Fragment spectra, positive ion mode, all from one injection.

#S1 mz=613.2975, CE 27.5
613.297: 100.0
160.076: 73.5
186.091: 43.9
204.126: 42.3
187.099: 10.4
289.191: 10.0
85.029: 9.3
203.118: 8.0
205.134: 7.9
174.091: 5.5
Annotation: Precursor loses C12H20O10 to 289.191. By mass alone: 85.029 C4H5O2+. Formula candidates: C29H45N2O12+ (97% of fragment height).

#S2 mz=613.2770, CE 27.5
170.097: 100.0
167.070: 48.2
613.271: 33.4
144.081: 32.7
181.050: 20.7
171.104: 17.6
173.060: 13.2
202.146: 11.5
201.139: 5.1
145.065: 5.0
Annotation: By mass alone: 170.097 C12H12N+, 144.081 C10H10N+.

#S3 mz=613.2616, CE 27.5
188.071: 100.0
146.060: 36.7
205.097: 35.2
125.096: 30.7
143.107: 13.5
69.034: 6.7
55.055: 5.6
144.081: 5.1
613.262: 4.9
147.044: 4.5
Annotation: By mass alone: 144.081 C10H10N+, 143.107 C8H15O2+, 125.096 C8H13O+. Formula candidates: C28H41N2O13+ (83% of fragment height).

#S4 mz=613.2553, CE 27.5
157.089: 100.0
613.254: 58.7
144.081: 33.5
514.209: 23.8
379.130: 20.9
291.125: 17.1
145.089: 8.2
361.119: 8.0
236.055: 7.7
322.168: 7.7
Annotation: By mass alone: 144.081 C10H10N+. Formula candidates: C35H37N2O8+ (90% of fragment height).

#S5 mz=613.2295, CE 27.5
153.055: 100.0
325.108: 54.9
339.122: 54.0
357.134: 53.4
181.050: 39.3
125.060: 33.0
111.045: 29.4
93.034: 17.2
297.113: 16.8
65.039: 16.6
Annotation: C32H37O12+; most likely C32H36O12 as [M+H]+. No structure assigned. Estimated probability 0.81.
Possible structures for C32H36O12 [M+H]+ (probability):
COc1cc(C(=O)C(CO)Oc2c(OC)cc(C3Oc4c(OC)cc(C=CCO)cc4C3CO)cc2OC)cc(OC)c1O (in silico) 15%
not listed 85%
Peak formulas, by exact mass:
357.134 C20H21O6+
339.122 C20H19O5+
325.108 C19H17O5+
297.113 C18H17O4+
181.050 C9H9O4+
153.055 C8H9O3+
125.060 C7H9O2+
111.045 C6H7O2+
93.034 C6H5O+
65.039 C5H5+

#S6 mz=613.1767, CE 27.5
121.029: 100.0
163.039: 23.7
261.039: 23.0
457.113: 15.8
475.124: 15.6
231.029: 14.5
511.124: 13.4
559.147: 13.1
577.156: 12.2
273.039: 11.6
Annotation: [M+H]+ of C27H32O16; a weak lead is O=C(CC(=O)c1c(O)c(C2OC(CO)C(O)C(O)C2O)c(O)c(C2OC(CO)C(O)C(O)C2O)c1O)c1ccc(O)cc1 or something close to it. Estimated probability 0.51.
Possible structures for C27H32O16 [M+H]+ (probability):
O=C(CC(=O)c1c(O)c(C2OC(CO)C(O)C(O)C2O)c(O)c(C2OC(CO)C(O)C(O)C2O)c1O)c1ccc(O)cc1 38%
O=C1CC(O)(c2ccc(O)cc2)Oc2c1c(O)c(C1OC(CO)C(O)C(O)C1O)c(O)c2C1OC(CO)C(O)C(O)C1O 13%
not listed 49%
Peak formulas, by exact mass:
577.156 C27H29O14+ loss of 2 H2O
559.147 C27H27O13+ loss of 3 H2O
511.124 C26H23O11+
475.124 C23H23O11+
273.039 C14H9O6+
261.039 C13H9O6+
231.029 C12H7O5+
163.039 C9H7O3+
121.029 C7H5O2+

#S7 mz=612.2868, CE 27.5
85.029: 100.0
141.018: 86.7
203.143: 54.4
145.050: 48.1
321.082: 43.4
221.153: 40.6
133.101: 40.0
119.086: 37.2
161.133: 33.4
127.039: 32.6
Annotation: Ion formula probably C26H46NO15+. Estimated probability 0.69.
Peak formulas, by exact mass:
321.082 C12H17O10+
221.153 C14H21O2+
203.143 C14H19O+
161.133 C12H17+
145.050 C6H9O4+
141.018 C6H5O4+
133.101 C10H13+
127.039 C6H7O3+
119.086 C9H11+
85.029 C4H5O2+

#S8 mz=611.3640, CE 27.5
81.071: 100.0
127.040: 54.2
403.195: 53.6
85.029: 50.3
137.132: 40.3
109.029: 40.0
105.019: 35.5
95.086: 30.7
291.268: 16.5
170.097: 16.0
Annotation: Ion formula probably C29H55O13+. Estimated probability 0.62.
Peak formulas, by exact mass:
291.268 C20H35O+
137.132 C10H17+
127.040 C6H7O3+
109.029 C6H5O2+
105.019 C3H5O4+
95.086 C7H11+
85.029 C4H5O2+
81.071 C6H9+

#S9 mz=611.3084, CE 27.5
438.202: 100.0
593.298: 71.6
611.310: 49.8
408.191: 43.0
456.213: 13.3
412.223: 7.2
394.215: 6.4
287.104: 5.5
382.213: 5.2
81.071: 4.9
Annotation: Precursor loses H2O to 593.298. Formula candidates: C32H43N4O8+ (82% of fragment height); C35H44N2NaO6+ (82% of fragment height).

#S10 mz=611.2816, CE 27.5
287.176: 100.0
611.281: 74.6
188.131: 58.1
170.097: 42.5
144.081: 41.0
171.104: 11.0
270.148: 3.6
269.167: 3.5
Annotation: Precursor loses C12H20O10 to 287.176. By mass alone: 170.097 C12H12N+, 144.081 C10H10N+.

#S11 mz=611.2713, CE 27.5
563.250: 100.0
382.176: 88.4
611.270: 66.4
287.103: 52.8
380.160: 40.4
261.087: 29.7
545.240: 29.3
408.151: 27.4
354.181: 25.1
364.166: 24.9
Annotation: Unassigned.

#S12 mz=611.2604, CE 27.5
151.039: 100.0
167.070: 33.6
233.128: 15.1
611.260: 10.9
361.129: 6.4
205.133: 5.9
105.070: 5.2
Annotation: Formula candidates: C32H39N2O10+ (100% of fragment height). The first would be C32H38N2O10 as [M+H]+. Under C32H39N2O10+: main product ions: 361.129 C19H21O7+, 233.128 C13H17N2O2+, 205.133 C12H17N2O+, 167.070 C9H11O3+, 151.039 C8H7O3+, 105.070 C8H9+.

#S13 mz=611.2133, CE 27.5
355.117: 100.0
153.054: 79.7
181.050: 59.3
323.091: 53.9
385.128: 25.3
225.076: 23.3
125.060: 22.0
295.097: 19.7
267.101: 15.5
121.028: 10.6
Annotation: C32H35O12+; most likely C32H34O12 as [M+H]+. No structure assigned. Estimated probability 0.81.
Possible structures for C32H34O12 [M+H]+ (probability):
COc1cc(C(=O)C(CO)Oc2c(OC)cc(C3Oc4c(OC)cc(C=CC=O)cc4C3CO)cc2OC)cc(OC)c1O (in silico) 12%
not listed 88%
Peak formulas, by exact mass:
385.128 C21H21O7+
355.117 C20H19O6+
323.091 C19H15O5+
295.097 C18H15O4+
225.076 C11H13O5+
181.050 C9H9O4+
153.054 C8H9O3+
125.060 C7H9O2+
121.028 C7H5O2+

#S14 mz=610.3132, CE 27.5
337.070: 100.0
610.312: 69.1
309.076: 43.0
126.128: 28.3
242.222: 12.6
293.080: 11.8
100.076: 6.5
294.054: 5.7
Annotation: By mass alone: 126.128 C8H16N+, 100.076 C5H10NO+. Formula candidates: C33H44N3O8+ (86% of fragment height).

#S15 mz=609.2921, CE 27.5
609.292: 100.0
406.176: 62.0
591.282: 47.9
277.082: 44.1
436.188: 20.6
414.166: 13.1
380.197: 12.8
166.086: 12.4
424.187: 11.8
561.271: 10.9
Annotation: Precursor loses H2O to 591.282. Formula candidates: C32H41N4O8+ (97% of fragment height).

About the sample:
Organism listed for the study: Selaginella moellendorffii
Instrument: Q Exactive
Project: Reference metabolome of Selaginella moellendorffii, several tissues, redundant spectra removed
